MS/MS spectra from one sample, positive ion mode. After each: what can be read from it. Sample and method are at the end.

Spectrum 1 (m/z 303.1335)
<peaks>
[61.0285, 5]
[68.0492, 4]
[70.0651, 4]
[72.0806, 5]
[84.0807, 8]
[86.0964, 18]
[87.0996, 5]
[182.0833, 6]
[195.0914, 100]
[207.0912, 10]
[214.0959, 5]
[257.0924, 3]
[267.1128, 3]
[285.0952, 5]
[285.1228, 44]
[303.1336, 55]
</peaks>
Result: Precursor loses H2O to 285.1228. Main product ions: 285.1228 C16H17N2O3+, 207.0912 C14H11N2+, 195.0914 C13H11N2+, 86.0964 C5H12N+, 84.0807 C5H10N+, 61.0285 C2H5O2+. [M+H]+ of C16H18N2O4; best candidate, uncertain: Aspergillspin B, OCC(O)C(O)CC(O)c1nccc2c1[nH]c1ccccc12. RT 3.5 min.
Possible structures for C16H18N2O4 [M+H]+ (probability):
- Aspergillspin B, OCC(O)C(O)CC(O)c1nccc2c1[nH]c1ccccc12 (67%)
- other (33%)

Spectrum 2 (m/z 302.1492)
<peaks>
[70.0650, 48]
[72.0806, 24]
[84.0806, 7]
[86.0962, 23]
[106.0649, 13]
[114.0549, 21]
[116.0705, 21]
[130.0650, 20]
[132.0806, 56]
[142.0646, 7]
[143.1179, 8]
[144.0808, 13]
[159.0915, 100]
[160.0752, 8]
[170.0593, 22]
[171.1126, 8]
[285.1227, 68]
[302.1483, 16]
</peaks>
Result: Precursor loses NH3 to 285.1227. [M+H]+ of C16H19N3O3; probably trp-pro, NC(Cc1c[nH]c2ccccc12)C(=O)N1CCCC1C(=O)O or a near isomer. RT 3.8 min.
Possible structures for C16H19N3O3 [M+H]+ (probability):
- trp-pro, NC(Cc1c[nH]c2ccccc12)C(=O)N1CCCC1C(=O)O (80%)
- other (20%)

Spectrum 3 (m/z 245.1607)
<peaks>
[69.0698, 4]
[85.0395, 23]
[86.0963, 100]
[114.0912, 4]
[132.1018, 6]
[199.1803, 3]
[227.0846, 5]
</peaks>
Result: Ion C10H21N4O3+, likely [M+H]+ of C10H20N4O3; structure open. This scan alone may not settle the call. RT 3.7 min.
Possible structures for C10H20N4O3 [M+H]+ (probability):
- CCC(C)C(NC(=O)CN(C)C(=N)N)C(=O)O (9%)
- CC(C)CC(NC(=O)CN(C)C(=N)N)C(=O)O (8%)
- other (83%)

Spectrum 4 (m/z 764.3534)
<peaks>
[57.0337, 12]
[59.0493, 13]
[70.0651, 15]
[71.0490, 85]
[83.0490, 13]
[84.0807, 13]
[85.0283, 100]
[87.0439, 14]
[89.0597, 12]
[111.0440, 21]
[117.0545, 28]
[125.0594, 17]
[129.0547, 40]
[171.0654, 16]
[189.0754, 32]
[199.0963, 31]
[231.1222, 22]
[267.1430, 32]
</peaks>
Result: Ion formula probably C31H51N9NaO12+. Another ion of the same compound would help confirm this. RT 3.6 min.

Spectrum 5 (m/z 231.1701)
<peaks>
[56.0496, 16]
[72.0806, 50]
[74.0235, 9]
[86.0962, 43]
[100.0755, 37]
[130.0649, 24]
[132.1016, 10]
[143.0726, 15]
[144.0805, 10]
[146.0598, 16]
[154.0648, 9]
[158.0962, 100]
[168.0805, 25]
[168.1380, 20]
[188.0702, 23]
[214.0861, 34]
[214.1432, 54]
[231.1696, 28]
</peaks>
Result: Precursor loses NH3 to 214.1432. Ion formula C11H23N2O3+; adduct and structure open. RT 3.5 min.

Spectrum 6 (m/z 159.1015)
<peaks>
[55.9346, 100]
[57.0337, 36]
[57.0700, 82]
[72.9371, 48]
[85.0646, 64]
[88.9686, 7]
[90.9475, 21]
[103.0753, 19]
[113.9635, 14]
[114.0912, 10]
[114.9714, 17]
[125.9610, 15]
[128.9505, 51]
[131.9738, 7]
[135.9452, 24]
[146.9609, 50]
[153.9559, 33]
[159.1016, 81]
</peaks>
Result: Ion formula probably C8H15O3+. Some main peaks are unassigned, so the spectrum may be mixed. RT 3.7 min.

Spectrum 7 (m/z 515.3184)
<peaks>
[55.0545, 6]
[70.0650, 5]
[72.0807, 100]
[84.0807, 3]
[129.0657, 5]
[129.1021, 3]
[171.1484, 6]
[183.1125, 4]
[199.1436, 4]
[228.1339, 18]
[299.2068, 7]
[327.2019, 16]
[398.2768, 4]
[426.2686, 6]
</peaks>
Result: Ion C23H43N6O7+, likely [M+H]+ of C23H42N6O7; structure open. RT 3.7 min.
Possible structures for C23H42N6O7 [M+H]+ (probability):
- CC(NC(=O)C(NC(=O)C(C)NC(=O)CNC(=O)C(NC(=O)C(N)C(C)C)C(C)C)C(C)C)C(=O)O (in silico) (13%)
- other (87%)

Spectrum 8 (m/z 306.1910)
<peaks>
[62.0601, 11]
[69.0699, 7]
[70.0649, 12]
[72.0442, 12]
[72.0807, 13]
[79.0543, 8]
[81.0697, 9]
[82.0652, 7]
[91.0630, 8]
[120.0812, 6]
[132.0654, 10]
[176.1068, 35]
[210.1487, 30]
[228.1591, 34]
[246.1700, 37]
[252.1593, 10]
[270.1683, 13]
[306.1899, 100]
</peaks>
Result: Precursor loses 3 H2O to 252.1593, C2H4O2 to 246.1700. Fragment formulas: 246.1700 C12H24NO4+, 176.1068 C11H14NO+. Ion C14H28NO6+, likely [M+H]+ of C14H27NO6; structure open. RT 3.6 min.

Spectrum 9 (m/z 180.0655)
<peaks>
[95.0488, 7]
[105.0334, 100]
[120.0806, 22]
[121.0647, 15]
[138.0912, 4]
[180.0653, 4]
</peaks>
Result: Precursor loses C2H5NO2 to 105.0334. Likely Hippuric acid, O=C(O)CNC(=O)c1ccccc1 (C9H9NO3, [M+H]+). Likely class: Benzene and substituted derivatives. RT 3.7 min.
Possible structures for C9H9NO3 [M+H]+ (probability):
- Hippuric acid, O=C(O)CNC(=O)c1ccccc1 (73%)
- other (27%)

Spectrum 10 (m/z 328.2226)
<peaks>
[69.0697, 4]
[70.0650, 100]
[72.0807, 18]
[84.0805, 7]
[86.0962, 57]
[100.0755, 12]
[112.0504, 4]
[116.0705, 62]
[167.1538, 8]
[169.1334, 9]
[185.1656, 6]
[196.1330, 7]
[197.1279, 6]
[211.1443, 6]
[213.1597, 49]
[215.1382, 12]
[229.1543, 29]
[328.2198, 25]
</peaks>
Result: [M+H]+ of C16H29N3O4; a weak lead is Leu-Val-Pro, CC(C)CC(N)C(=O)NC(C(=O)N1CCCC1C(=O)O)C(C)C or something close to it. Likely class: Carboxylic acids and derivatives. RT 3.8 min.
Possible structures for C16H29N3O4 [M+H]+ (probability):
- Ile-Val-Pro, CCC(C)C(N)C(=O)NC(C(=O)N1CCCC1C(=O)O)C(C)C (14%)
- Leu-Val-Pro, CC(C)CC(N)C(=O)NC(C(=O)N1CCCC1C(=O)O)C(C)C (6%)
- Val-Ile-Pro, CCC(C)C(NC(=O)C(N)C(C)C)C(=O)N1CCCC1C(=O)O (6%)
- other (74%)

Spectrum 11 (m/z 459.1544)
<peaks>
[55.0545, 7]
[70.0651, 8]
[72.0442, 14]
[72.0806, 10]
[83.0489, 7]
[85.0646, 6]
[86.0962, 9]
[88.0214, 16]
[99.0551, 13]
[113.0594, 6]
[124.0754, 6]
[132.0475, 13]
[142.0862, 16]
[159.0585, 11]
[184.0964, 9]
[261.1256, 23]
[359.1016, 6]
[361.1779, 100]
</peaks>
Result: Precursor loses H3PO4 to 361.1779. Peaks explained: 361.1779 C16H29N2O5S+, 142.0862 C7H12NO2+, 88.0214 C3H6NS+, 72.0442 C3H6NO+. Ion formula probably C16H32N2O9PS+. RT 3.8 min.

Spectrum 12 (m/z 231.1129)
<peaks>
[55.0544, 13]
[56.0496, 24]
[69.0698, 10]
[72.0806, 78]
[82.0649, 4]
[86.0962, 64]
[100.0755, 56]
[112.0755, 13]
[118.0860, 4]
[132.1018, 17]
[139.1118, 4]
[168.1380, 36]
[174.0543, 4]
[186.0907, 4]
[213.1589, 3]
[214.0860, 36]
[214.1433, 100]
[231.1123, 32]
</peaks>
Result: Precursor loses NH3 to 214.0860. Ion formula probably C13H15N2O2+. This scan alone may not settle the call. RT 3.5 min.

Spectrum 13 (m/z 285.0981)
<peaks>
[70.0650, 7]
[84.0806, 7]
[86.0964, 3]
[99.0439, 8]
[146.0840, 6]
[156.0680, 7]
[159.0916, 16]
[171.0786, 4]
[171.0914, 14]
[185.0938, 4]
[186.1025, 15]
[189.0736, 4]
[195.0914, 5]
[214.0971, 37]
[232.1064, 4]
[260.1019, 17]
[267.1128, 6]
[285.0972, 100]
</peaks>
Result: Low-mass fragments fit 171.0914 C11H11N2+, 159.0916 C10H11N2+, 99.0439 C5H7O2+, 84.0806 C5H10N+, 70.0650 C4H8N+. Formula: undetermined. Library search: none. RT 3.6 min.

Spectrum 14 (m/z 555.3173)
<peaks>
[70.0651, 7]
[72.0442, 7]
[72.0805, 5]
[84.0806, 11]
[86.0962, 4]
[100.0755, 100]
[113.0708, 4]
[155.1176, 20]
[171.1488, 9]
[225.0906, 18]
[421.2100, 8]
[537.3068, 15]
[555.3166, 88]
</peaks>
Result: Precursor loses H2O to 537.3068. Low-mass fragments fit 171.1488 C9H19N2O+, 155.1176 C8H15N2O+, 100.0755 C5H10NO+, 84.0806 C5H10N+, 70.0651 C4H8N+. Ranked ion formulas (unconfirmed): C30H43N4O6+ 0.40. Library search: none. RT 3.6 min.

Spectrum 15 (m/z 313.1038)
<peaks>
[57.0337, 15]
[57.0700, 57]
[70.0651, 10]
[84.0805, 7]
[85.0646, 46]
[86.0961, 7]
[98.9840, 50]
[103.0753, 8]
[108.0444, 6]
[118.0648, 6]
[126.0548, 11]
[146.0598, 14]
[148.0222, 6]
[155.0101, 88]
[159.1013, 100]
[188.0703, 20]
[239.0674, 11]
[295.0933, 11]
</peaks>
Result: Precursor loses H2O to 295.0933. Low-mass fragments fit 159.1013 C8H15O3+, 126.0548 C6H8NO2+, 85.0646 C5H9O+, 57.0700 C4H9+, 57.0337 C3H5O+. Formula: undetermined. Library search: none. RT 3.6 min.

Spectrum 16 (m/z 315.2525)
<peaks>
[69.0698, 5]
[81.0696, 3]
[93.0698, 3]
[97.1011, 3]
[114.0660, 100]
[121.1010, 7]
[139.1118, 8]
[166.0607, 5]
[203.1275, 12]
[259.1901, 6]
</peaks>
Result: Likely Dibutyl sebacate, CCCCOC(=O)CCCCCCCCC(=O)OCCCC (C18H34O4, [M+H]+). Some main peaks are unassigned, so the spectrum may be mixed. RT 3.7 min.

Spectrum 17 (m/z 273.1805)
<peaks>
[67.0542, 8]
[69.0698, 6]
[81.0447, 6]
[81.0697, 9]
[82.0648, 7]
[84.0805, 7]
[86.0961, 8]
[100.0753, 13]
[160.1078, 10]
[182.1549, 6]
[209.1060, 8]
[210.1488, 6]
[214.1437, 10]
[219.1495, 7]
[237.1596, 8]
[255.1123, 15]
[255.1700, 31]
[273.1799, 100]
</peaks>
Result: Precursor loses H2O to 255.1700, 2 H2O to 237.1596, 3 H2O to 219.1495. Ion formula probably C13H25N2O4+. RT 3.7 min.

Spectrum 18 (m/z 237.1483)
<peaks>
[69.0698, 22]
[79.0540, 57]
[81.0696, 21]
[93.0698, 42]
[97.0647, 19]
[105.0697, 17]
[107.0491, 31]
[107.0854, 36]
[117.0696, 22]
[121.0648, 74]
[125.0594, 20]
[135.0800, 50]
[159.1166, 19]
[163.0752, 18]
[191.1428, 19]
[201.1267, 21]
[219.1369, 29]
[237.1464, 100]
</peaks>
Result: Precursor loses H2O to 219.1369, 2 H2O to 201.1267, CH2O2 to 191.1428. Low-mass fragments fit 135.0800 C9H11O+, 121.0648 C8H9O+, 107.0854 C8H11+, 93.0698 C7H9+, 79.0540 C6H7+. Formula: undetermined. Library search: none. RT 3.7 min.

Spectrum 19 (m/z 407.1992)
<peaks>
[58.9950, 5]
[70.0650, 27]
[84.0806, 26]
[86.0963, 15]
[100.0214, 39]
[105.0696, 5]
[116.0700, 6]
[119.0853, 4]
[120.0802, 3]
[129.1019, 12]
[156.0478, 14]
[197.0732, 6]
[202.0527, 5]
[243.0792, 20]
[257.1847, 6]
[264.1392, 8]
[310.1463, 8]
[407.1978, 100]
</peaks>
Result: Low-mass fragments fit 129.1019 C6H13N2O+, 116.0700 C5H10NO2+, 86.0963 C5H12N+, 84.0806 C5H10N+, 70.0650 C4H8N+. Ranked ion formulas (unconfirmed): C21H31N2O4S+ 0.63. The first would be C21H30N2O4S as [M+H]+. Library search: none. RT 3.8 min.

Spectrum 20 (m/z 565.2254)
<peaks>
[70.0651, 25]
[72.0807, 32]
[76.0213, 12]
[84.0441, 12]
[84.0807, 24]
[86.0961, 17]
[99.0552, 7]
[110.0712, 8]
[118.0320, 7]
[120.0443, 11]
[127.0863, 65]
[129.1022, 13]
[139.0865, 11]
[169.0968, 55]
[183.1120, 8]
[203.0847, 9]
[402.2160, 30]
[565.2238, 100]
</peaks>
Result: Low-mass fragments fit 169.0968 C8H13N2O2+, 127.0863 C6H11N2O+, 84.0807 C5H10N+, 72.0807 C4H10N+, 70.0651 C4H8N+. Formula: undetermined. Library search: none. RT 3.8 min.

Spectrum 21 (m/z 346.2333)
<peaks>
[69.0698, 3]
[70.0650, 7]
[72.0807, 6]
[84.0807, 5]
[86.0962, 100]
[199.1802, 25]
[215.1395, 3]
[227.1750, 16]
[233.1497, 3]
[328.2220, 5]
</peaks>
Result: [M+H]+ of C16H31N3O5; a weak lead is Leu-Leu-Thr, CC(C)CC(N)C(=O)NC(CC(C)C)C(=O)NC(C(=O)O)C(C)O or something close to it. Likely class: Polypeptides. RT 3.5 min.

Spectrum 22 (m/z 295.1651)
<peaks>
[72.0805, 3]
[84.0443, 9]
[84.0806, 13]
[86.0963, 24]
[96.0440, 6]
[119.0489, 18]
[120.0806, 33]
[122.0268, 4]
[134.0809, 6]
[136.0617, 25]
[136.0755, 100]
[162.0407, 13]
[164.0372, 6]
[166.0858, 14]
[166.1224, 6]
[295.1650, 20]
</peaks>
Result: [M+H]+ of C15H22N2O4; probably H-Tyr-Ile-OH, CCC(C)C(NC(=O)C(N)Cc1ccc(O)cc1)C(=O)O or a near isomer. RT 3.5 min.
Possible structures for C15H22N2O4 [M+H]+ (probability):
- H-Tyr-Leu-OH, CC(C)CC(NC(=O)C(N)Cc1ccc(O)cc1)C(=O)O (11%)
- H-Tyr-Ile-OH, CCC(C)C(NC(=O)C(N)Cc1ccc(O)cc1)C(=O)O (7%)
- other (82%)

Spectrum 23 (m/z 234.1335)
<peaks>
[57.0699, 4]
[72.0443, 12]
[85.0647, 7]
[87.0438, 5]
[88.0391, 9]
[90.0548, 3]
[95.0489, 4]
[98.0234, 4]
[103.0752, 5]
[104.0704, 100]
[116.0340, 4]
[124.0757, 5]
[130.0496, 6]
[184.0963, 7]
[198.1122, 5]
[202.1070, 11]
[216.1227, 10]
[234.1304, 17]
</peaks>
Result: Precursor loses H2O to 216.1227, CH4O to 202.1070. Assigned ions: 216.1227 C10H18NO4+, 202.1070 C9H16NO4+, 104.0704 C4H10NO2+, 72.0443 C3H6NO+. [M+H]+ of C10H19NO5; best candidate, uncertain: Methyl pantothenate, COC(=O)CCNC(=O)C(O)C(C)(C)CO. RT 3.6 min.
Possible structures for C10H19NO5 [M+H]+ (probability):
- Methyl pantothenate, COC(=O)CCNC(=O)C(O)C(C)(C)CO (65%)
- other (35%)

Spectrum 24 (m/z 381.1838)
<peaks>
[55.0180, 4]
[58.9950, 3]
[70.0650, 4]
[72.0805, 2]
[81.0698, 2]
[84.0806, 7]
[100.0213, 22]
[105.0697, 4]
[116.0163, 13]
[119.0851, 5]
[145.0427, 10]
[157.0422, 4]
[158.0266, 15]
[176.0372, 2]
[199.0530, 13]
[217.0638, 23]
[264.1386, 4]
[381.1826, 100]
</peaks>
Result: Ranked ion formulas (unconfirmed): C19H29N2O4S+ 0.68. The first would be C19H28N2O4S as [M+H]+. Assuming C19H29N2O4S+: fragment formulas: 217.0638 C8H13N2O3S+, 158.0266 C6H8NO2S+, 145.0427 C5H9N2OS+, 116.0163 C4H6NOS+, 100.0213 C4H6NS+, 84.0806 C5H10N+. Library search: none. RT 3.6 min.

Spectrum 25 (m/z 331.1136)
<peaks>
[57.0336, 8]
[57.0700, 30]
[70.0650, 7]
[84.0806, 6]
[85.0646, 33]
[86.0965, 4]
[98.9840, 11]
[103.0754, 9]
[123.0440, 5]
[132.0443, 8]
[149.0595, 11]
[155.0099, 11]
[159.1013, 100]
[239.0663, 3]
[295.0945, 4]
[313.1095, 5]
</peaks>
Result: Low-mass fragments fit 159.1013 C8H15O3+, 103.0754 C5H11O2+, 85.0646 C5H9O+, 57.0700 C4H9+, 57.0336 C3H5O+. Ranked ion formulas (unconfirmed): C13H19N2O8+ 0.24. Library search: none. RT 3.6 min.

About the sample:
Species: Mus musculus
Mass spectrometer: Q Exactive
Extract: 70% methanol
Genotype: heterozygous Baat knockout
Material: feces
Project: BAAT knockout mouse metabolome
